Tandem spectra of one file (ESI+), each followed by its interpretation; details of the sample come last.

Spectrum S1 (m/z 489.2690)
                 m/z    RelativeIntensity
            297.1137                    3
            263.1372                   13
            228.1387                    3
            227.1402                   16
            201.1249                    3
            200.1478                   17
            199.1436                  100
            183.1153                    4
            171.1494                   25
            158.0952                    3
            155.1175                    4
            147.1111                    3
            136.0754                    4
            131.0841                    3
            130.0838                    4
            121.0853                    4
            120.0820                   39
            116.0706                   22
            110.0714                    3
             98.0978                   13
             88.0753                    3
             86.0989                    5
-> Tentative composition C25H37N4O6+. Estimated probability 0.54. Observed at 215 s.

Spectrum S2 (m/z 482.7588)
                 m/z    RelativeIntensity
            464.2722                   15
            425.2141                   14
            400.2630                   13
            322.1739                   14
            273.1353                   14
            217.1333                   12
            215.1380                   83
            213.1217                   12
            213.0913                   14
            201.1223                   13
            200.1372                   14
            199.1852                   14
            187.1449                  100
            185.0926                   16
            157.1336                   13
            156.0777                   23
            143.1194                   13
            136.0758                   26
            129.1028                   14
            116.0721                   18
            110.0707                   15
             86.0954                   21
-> By mass alone: 157.1336 C8H17N2O+, 136.0758 C8H10NO+, 129.1028 C6H13N2O+, 110.0707 C5H8N3+, 86.0954 C5H12N+. No formula scored well. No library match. Observed at 216 s.

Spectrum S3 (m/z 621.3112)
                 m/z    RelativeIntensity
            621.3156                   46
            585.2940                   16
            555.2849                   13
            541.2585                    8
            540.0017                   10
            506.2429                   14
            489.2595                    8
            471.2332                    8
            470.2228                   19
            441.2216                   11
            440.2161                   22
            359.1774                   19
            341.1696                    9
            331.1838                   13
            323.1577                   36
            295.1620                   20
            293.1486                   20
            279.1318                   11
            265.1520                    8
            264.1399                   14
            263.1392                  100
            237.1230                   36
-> Tentative composition C30H45N4O10+. This ion alone may not settle the call. Estimated probability 0.66. Observed at 217 s.

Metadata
Sample origin: Mus musculus
MS platform: maXis
Preparation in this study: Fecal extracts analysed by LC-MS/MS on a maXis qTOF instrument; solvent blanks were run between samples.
This injection: treatment: antibiotics (ampicillin, vancomycin, neomycin, metronidazole) and bile acid gavage; method: maXis qTOF, LC-MS/MS; time: before antibiotics; material: feces
Data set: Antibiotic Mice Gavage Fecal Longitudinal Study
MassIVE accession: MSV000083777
